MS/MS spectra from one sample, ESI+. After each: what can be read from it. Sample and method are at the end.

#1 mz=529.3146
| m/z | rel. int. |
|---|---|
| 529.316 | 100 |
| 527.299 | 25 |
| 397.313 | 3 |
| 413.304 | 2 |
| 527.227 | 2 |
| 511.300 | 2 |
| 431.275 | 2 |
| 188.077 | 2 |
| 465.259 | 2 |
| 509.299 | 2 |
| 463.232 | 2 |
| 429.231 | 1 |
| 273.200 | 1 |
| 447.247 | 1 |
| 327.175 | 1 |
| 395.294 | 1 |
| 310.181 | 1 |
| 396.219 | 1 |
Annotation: Ion formula probably C29H46NaO7+. This scan alone may not settle the call. Retention time: 5.5 min.

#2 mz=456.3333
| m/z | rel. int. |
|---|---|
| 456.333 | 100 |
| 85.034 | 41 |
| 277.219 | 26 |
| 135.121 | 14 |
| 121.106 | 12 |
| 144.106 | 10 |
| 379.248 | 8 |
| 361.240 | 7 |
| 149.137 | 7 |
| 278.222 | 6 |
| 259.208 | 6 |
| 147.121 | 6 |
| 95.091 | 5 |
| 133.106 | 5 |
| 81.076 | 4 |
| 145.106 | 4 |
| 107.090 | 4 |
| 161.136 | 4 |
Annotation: Ion formula probably C25H46NO6+. This scan alone may not settle the call. Retention time: 5.6 min.

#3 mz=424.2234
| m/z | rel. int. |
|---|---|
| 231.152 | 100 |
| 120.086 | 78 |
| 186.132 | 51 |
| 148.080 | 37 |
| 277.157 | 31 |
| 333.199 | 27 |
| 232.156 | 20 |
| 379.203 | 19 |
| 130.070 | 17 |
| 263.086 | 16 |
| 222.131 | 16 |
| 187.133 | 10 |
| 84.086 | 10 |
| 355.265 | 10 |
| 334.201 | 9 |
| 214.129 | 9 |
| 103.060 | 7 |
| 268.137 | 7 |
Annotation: C24H30N3O4+; most likely C24H29N3O4 as [M+H]+. No structure assigned. Retention time: 5.6 min.

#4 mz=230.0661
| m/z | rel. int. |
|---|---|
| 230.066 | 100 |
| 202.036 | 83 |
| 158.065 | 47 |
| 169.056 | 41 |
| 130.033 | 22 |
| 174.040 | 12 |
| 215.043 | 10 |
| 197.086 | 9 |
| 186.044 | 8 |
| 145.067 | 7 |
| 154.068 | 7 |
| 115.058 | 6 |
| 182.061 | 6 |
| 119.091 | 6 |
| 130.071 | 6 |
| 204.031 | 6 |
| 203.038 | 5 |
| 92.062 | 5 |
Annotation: Ion formula probably C13H12NOS+. This scan alone may not settle the call. Retention time: 5.6 min.

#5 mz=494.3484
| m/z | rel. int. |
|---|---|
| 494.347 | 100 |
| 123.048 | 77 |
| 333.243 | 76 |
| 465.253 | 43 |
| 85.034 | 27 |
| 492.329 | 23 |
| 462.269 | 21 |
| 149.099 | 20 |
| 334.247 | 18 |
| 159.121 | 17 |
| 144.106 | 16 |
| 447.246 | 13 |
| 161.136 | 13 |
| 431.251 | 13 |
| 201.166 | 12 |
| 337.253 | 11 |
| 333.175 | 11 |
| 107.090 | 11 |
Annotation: Ion formula probably C28H48NO6+. Some main peaks are unassigned, so the spectrum may be mixed. Retention time: 5.6 min.

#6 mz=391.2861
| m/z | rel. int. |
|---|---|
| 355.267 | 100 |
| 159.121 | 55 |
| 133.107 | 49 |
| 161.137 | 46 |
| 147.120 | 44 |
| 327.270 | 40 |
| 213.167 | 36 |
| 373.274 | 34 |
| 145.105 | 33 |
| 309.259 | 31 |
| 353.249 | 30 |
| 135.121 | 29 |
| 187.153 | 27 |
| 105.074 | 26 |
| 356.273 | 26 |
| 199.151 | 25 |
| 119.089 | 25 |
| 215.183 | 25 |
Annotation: Ion formula C24H39O4+; adduct and structure open. This scan alone may not settle the call. Some main peaks are unassigned, so the spectrum may be mixed. Retention time: 5.6 min.

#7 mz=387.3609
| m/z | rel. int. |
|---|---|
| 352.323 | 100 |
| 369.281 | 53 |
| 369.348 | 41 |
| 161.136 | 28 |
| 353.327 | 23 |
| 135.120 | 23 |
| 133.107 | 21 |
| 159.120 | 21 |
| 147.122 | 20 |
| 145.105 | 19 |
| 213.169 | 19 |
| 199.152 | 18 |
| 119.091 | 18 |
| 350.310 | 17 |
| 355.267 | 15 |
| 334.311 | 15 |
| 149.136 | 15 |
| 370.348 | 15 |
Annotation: Ion formula probably C22H47N2O3+. This scan alone may not settle the call. Some main peaks are unassigned, so the spectrum may be mixed. Retention time: 5.7 min.

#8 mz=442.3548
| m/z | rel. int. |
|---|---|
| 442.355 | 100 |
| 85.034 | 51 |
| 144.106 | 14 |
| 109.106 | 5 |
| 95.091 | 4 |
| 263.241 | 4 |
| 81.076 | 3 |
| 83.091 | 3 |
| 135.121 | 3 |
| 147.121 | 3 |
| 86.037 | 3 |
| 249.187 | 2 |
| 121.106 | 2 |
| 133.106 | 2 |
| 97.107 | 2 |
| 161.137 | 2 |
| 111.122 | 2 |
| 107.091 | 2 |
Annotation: Ion formula probably C25H48NO5+. Retention time: 5.7 min.

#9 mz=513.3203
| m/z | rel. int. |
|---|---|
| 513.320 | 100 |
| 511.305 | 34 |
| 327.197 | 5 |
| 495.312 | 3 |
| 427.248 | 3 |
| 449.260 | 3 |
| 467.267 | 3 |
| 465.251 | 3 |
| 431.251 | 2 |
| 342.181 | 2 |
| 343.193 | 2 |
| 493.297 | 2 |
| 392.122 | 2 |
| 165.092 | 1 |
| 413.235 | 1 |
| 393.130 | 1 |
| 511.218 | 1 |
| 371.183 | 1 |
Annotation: Ion formula probably C29H46NaO6+. This scan alone may not settle the call. Retention time: 5.7 min.

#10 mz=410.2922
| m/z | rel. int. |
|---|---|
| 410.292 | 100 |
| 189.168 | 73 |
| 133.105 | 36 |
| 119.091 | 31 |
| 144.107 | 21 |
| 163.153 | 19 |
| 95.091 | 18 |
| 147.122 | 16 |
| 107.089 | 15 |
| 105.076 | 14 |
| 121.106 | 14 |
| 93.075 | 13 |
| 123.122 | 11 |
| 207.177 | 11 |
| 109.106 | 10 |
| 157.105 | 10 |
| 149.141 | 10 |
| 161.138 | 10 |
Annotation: Ion formula probably C23H40NO5+. This scan alone may not settle the call. Some main peaks are unassigned, so the spectrum may be mixed. Retention time: 5.7 min.

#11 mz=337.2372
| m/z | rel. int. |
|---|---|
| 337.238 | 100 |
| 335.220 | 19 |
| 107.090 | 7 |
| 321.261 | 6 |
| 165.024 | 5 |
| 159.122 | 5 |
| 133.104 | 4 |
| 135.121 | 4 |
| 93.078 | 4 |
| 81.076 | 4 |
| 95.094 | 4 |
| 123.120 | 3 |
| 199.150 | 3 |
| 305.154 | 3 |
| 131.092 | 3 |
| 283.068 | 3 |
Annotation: Ion formula probably C20H33O4+. This scan alone may not settle the call. Retention time: 5.8 min.

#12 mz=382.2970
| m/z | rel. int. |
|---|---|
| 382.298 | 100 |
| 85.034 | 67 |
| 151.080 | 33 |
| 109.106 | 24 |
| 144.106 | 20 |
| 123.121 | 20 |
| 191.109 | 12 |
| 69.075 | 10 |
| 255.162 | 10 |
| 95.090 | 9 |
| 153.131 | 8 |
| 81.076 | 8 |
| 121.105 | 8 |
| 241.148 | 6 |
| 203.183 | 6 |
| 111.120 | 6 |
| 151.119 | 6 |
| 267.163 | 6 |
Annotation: Ion formula probably C22H40NO4+. This scan alone may not settle the call. Some main peaks are unassigned, so the spectrum may be mixed. Retention time: 5.8 min.

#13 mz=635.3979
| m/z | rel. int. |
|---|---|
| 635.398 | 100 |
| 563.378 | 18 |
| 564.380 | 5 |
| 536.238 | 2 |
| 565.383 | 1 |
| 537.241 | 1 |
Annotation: C30H60NaO12+; most likely C30H60O12 as [M+Na]+. No structure assigned. Another ion of the same compound would help confirm this. Confidence 0.76. Retention time: 5.8 min.

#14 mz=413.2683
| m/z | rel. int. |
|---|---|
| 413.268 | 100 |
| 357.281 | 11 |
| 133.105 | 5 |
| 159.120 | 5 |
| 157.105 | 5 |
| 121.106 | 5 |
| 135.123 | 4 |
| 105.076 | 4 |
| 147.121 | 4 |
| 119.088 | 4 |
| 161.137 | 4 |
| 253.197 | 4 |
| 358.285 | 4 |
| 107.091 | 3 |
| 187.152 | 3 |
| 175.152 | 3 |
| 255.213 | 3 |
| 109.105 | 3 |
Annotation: Ion formula probably C24H38NaO4+. Retention time: 5.8 min.

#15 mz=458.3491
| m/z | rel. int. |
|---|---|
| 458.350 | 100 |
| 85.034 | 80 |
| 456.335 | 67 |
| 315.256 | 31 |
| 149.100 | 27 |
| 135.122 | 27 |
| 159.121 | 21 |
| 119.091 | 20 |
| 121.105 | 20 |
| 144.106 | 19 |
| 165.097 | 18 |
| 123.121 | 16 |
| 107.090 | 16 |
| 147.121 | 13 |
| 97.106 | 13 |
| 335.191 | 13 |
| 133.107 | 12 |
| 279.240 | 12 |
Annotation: Ion formula probably C25H48NO6+. Some main peaks are unassigned, so the spectrum may be mixed. Retention time: 5.9 min.

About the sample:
Source: Mus musculus
MS platform: impact
Study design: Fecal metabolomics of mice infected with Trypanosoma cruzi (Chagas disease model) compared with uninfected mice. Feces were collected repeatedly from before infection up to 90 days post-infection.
Infection phase: pre
Health: Chagas disease (infected)
Extract: 50% methanol
Material: feces
Method: LC-MS C18 positive ESI, maXis Impact
Treatment: Trypanosoma cruzi infection (CL+Luc)
Time: day 0 post-infection
Latitude and longitude as deposited: 32.84 N, 117.26 W
